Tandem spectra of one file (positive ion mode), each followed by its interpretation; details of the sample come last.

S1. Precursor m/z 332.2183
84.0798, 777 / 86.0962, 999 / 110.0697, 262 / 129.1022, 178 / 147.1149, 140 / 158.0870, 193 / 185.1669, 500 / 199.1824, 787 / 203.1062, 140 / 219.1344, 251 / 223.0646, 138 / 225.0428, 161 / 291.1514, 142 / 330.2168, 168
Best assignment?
Best ion formula, uncertain: C15H30N3O5+. Retention 108 s.

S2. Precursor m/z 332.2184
84.0790, 187 / 86.0967, 999 [C5H12N+] / 87.0977, 160 / 110.0689, 326 / 129.1022, 212 [C6H13N2O+] / 185.1635, 382 / 199.1810, 860 [C11H23N2O+] / 200.1821, 192 / 217.1194, 215 [C9H17N2O4+] / 223.0697, 166 / 225.0441, 164 / 227.1745, 588 [C12H23N2O2+] / 228.1797, 163 / 330.1796, 154
Annotation?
Composition C15H30N3O5+; not identified further. This scan alone may not settle the call. (p = 0.93). Retention 106 s.
Ranked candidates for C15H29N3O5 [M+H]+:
  11% Ile-Ile-Ser, CCC(C)C(N)C(=O)NC(C(=O)NC(CO)C(=O)O)C(C)CC
  7% Ile-Leu-Ser, CCC(C)C(N)C(=O)NC(CC(C)C)C(=O)NC(CO)C(=O)O
  5% Leu-Ile-Ser, CCC(C)C(NC(=O)C(N)CC(C)C)C(=O)NC(CO)C(=O)O
  4% Leu-Leu-Ser, CC(C)CC(N)C(=O)NC(CC(C)C)C(=O)NC(CO)C(=O)O
  4% Ile-Ser-Ile, CCC(C)C(N)C(=O)NC(CO)C(=O)NC(C(=O)O)C(C)CC
  69% none of these

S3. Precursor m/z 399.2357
86.0964, 104 [C5H12N+] / 110.0700, 22 / 112.0847, 22 / 115.0869, 27 [C5H11N2O+] / 116.0718, 48 [C5H10NO2+] / 129.0651, 30 / 129.1029, 24 [C6H13N2O+] / 158.0922, 60 [C6H12N3O2+] / 175.1212, 46 / 185.0921, 24 [C8H13N2O3+] / 197.1276, 98 / 215.1413, 33 [C13H17N3+•] / 382.2085, 25 [C17H28N5O5+ loss of NH3] / 399.2364, 999 [C17H31N6O5+ (precursor)]
What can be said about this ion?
Tentatively Pyroglutamylisoleucylarginine, CCC(C)C(NC(=O)C1CCC(=O)N1)C(=O)NC(CCCN=C(N)N)C(=O)O or a related isomer (C17H30N6O5, [M+H]+). (p = 0.58). Retention 107 s.
Ranked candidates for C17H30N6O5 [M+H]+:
  17% Pyroglutamylisoleucylarginine, CCC(C)C(NC(=O)C1CCC(=O)N1)C(=O)NC(CCCN=C(N)N)C(=O)O
  4% CC(C)CC(NC(=O)C1CCC(=O)N1)C(=O)NC(CCCN=C(N)N)C(=O)O
  79% none of these

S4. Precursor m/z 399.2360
84.0460, 62 / 84.0806, 103 [C5H10N+] / 86.0966, 206 [C5H12N+] / 112.0883, 58 / 115.0834, 46 / 116.0706, 57 [C5H10NO2+] / 158.0929, 159 [C6H12N3O2+] / 175.1183, 61 [C6H15N4O2+] / 197.1318, 139 / 227.1178, 47 [C14H15N2O+] / 379.2443, 42 / 394.6640, 51 / 397.2326, 51 / 399.2366, 999
Identity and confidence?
Tentatively Pyroglutamylisoleucylarginine, CCC(C)C(NC(=O)C1CCC(=O)N1)C(=O)NC(CCCN=C(N)N)C(=O)O or a related isomer (C17H30N6O5, [M+H]+). (p = 0.58). Retention 110 s.
Ranked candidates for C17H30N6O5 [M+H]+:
  14% Pyroglutamylisoleucylarginine, CCC(C)C(NC(=O)C1CCC(=O)N1)C(=O)NC(CCCN=C(N)N)C(=O)O
  10% CC(C)CC(NC(=O)C1CCC(=O)N1)C(=O)NC(CCCN=C(N)N)C(=O)O
  76% none of these

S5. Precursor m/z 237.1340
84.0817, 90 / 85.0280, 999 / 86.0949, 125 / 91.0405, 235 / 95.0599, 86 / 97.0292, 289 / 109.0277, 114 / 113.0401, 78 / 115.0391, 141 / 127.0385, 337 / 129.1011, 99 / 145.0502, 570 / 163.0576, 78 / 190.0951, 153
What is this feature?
Small ions: 95.0599 C5H7N2+, 84.0817 C5H10N+. Retention 112 s.

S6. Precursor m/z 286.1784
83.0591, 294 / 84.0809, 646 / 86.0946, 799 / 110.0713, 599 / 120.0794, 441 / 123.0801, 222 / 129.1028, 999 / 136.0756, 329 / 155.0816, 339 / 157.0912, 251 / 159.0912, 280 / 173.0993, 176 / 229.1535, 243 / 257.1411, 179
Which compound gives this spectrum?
Best ion formula, uncertain: C13H24N3O4+. This scan alone may not settle the call. Retention 106 s.

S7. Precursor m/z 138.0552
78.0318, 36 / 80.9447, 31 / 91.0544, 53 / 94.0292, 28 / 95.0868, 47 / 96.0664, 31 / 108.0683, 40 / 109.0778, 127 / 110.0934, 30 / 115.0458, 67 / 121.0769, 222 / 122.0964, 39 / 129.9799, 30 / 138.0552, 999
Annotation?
Composition C7H8NO2+; not identified further. Retention 107 s.

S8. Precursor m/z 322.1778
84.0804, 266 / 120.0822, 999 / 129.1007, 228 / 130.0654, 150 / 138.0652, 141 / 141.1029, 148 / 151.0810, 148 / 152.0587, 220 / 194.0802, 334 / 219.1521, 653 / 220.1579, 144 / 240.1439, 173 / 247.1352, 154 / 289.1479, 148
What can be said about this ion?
Composition C16H24N3O4+; not identified further. This scan alone may not settle the call. Retention 106 s.

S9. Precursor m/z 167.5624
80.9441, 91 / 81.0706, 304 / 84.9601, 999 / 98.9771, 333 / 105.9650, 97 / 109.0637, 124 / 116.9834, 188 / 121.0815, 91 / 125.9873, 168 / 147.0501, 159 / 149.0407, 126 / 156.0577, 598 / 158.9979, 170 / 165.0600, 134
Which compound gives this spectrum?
Not annotated. Retention 111 s.

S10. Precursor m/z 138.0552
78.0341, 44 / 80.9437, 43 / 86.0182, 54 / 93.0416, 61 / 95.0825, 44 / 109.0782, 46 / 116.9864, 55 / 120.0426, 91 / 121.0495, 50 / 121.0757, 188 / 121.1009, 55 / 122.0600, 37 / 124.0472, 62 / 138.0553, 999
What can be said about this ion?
Composition C7H8NO2+; not identified further. Retention 109 s.

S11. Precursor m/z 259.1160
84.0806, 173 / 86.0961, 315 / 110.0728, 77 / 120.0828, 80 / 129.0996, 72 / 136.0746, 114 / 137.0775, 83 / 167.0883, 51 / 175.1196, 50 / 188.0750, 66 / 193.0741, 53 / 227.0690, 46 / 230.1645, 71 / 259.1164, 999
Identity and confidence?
Small ions: 86.0961 C5H12N+, 84.0806 C5H10N+. Possible markers: 86.0961 (leucine or isoleucine immonium), 84.0806 (lysine or pipecolate immonium). Retention 110 s.

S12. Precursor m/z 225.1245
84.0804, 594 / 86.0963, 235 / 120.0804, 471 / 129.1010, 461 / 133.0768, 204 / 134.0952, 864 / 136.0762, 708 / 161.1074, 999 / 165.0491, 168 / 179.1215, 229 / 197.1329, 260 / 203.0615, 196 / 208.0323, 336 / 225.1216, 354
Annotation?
Best ion formula, uncertain: C11H17N2O3+. Retention 114 s.

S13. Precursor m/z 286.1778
84.0448, 214 [C4H6NO+] / 84.0813, 461 [C5H10N+] / 86.0965, 895 [C5H12N+] / 110.0724, 562 [C5H8N3+] / 120.0797, 285 / 127.0846, 164 / 129.1019, 999 [C6H13N2O+] / 132.0822, 256 / 136.0759, 181 [C8H10NO+] / 143.1175, 164 [C7H15N2O+] / 155.0863, 164 [C12H11+] / 173.0923, 205 [C7H13N2O3+] / 228.1758, 161 / 286.1784, 342 [C13H24N3O4+ (precursor)]
Which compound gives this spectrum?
Likely formula C13H23N3O4 ([M+H]+, ion C13H24N3O4+). This scan alone may not settle the call. (p = 0.76). Retention 105 s.
Ranked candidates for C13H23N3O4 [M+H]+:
  28% CC(C)CC(N)C(=O)NCC(=O)N1CCCC1C(=O)O
  72% none of these

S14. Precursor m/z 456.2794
84.0812, 269 [C5H10N+] / 86.0956, 288 [C5H12N+] / 110.0709, 173 [C5H8N3+] / 112.0844, 188 / 129.1007, 206 / 133.0593, 148 / 147.0782, 254 / 244.1324, 999 / 245.1311, 146 / 373.1708, 175 / 421.1928, 111 / 450.7089, 144 / 454.2682, 261 / 456.2859, 177 [C21H38N5O6+ (precursor)]
Which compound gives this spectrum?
Best ion formula, uncertain: C21H38N5O6+. This scan alone may not settle the call. (p = 0.57). Retention 105 s.

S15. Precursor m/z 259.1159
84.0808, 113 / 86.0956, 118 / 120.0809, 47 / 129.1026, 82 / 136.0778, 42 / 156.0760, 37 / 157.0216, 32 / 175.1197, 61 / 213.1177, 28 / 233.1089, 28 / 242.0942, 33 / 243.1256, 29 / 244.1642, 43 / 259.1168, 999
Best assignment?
Small ions: 120.0809 C8H10N+, 86.0956 C5H12N+, 84.0808 C5H10N+. Possible markers: 120.0809 (phenylalanine immonium), 86.0956 (leucine or isoleucine immonium), 84.0808 (lysine or pipecolate immonium). Retention 111 s.

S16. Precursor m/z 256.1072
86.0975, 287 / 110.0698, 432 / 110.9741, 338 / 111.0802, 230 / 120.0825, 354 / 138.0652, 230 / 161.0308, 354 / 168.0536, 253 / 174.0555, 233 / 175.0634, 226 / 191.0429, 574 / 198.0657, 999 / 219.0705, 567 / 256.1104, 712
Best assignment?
Best ion formula, uncertain: C14H14N3O2+. May be an in-source fragment. Much of the strong signal is not assigned to this ion. Retention 112 s.

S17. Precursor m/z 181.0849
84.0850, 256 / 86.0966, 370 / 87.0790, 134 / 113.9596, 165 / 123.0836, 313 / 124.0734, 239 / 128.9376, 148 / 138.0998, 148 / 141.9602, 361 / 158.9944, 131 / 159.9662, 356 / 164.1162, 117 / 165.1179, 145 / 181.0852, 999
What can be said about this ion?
Reads as inorganic or metal-containing ion. This scan alone may not settle the call. (p = 0.77). Retention 112 s.

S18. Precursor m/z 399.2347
86.0965, 110 [C5H12N+] / 97.0291, 57 [C5H5O2+] / 110.0720, 87 [C5H8N3+] / 112.0848, 46 / 116.0696, 83 / 120.0810, 54 [C8H10N+] / 129.1021, 55 [C6H13N2O+] / 141.0641, 50 / 145.0504, 77 / 158.0906, 102 / 175.1193, 197 [C6H15N4O2+] / 197.1335, 52 / 337.2005, 45 / 399.2356, 999 [C17H31N6O5+ (precursor)]
What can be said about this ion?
Likely formula C17H30N6O5 ([M+H]+, ion C17H31N6O5+). This scan alone may not settle the call. (p = 0.83). Retention 114 s.
Ranked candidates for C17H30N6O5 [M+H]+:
  21% CC(C)CC(NC(=O)C1CCC(=O)N1)C(=O)NC(CCCN=C(N)N)C(=O)O
  12% Pyroglutamylisoleucylarginine, CCC(C)C(NC(=O)C1CCC(=O)N1)C(=O)NC(CCCN=C(N)N)C(=O)O
  67% none of these

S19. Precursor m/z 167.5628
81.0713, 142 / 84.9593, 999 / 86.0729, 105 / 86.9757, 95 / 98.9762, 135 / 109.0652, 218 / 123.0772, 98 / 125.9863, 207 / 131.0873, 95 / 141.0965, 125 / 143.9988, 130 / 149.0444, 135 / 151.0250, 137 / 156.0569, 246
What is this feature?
Not annotated. Retention 109 s.

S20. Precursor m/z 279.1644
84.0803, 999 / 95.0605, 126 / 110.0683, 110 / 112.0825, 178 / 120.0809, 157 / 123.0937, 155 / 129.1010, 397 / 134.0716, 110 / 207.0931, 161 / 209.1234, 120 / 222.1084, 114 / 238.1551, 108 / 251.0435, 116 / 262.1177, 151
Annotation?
Small ions: 120.0809 C8H10N+, 95.0605 C5H7N2+, 84.0803 C5H10N+. Possible markers: 120.0809 (phenylalanine immonium), 84.0803 (lysine or pipecolate immonium). Retention 105 s.

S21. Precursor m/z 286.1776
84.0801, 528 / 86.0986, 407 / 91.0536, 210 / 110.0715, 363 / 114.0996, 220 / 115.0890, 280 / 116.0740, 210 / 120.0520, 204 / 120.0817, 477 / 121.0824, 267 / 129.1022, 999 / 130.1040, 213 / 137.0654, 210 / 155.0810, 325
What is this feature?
Best ion formula, uncertain: C13H24N3O4+. This scan alone may not settle the call. Retention 108 s.

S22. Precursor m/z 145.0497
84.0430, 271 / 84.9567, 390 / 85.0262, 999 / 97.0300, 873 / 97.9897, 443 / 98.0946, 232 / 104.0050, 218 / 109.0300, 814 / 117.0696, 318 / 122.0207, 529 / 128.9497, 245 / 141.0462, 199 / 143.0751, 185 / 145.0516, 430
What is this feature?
Best ion formula, uncertain: C6H9O4+. Much of the strong signal is not assigned to this ion. Retention 113 s.

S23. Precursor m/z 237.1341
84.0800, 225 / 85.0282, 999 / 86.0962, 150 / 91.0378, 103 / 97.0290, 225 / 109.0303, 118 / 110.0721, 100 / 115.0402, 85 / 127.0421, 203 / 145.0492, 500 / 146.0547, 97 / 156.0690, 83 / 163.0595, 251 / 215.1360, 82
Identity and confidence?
Small ions: 86.0962 C5H12N+, 84.0800 C5H10N+. Possible markers: 86.0962 (leucine or isoleucine immonium), 84.0800 (lysine or pipecolate immonium). Retention 111 s.

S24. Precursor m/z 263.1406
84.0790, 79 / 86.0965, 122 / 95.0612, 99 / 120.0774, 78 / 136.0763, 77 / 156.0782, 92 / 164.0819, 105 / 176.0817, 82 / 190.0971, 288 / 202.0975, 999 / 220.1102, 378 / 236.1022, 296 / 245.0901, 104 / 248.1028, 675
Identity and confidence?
Best ion formula, uncertain: C14H19N2O3+. The call may need more than this one scan. Retention 106 s.

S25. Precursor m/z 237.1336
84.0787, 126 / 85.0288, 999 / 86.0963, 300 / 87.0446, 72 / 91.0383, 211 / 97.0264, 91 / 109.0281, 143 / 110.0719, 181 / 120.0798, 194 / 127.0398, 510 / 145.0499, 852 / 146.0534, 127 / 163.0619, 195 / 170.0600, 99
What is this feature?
Small ions: 91.0383 C3H7O3+, 87.0446 C4H7O2+, 86.0963 C5H12N+. Possible markers: 86.0963 (leucine or isoleucine immonium). Retention 114 s.

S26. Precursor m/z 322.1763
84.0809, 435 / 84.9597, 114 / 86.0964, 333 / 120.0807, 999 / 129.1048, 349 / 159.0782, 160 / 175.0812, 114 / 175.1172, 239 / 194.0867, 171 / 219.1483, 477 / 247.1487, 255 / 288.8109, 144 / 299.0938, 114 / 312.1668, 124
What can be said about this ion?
Best ion formula, uncertain: C16H24N3O4+. Retention 107 s.

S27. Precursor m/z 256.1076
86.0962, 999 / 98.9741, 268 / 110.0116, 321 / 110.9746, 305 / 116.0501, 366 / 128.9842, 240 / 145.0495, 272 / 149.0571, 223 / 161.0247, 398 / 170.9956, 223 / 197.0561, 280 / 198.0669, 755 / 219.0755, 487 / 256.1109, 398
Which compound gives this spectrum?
Small ions: 116.0501 C8H6N+, 86.0962 C5H12N+. Possible markers: 86.0962 (leucine or isoleucine immonium). Retention 114 s.

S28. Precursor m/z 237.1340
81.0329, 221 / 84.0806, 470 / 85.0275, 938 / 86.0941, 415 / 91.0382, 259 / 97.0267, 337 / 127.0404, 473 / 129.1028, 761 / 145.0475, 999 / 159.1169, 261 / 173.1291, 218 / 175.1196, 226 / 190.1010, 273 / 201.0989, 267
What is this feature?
Small ions: 129.1028 C6H13N2O+, 91.0382 C3H7O3+, 84.0806 C5H10N+. Possible markers: 84.0806 (lysine or pipecolate immonium). Retention 110 s.

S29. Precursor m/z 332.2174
84.0429, 137 / 86.0966, 999 [C5H12N+] / 102.0556, 159 [C4H8NO2+] / 110.0733, 134 / 116.0740, 145 / 129.0891, 139 / 129.1065, 161 / 175.1146, 130 / 185.1655, 218 [C10H21N2O+] / 199.1799, 470 [C11H23N2O+] / 201.1861, 124 / 213.1598, 163 [C11H21N2O2+] / 219.1350, 135 [C9H19N2O4+] / 227.1800, 309
Which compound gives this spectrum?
Likely formula C15H29N3O5 ([M+H]+, ion C15H30N3O5+). This scan alone may not settle the call. (p = 0.90). Retention 107 s.

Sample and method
Source: Eggerthella sinensis
MS platform: maXis
Preparation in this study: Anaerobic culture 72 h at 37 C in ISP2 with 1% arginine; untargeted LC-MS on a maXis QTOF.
Sample: method: maXis; time: 72 h; strain: DSM16107; medium: ISP2 with 1% arginine; setting: anaerobic, 37 C
Title: UCSF E lenta cultures of 30 isolates
Tags: culture
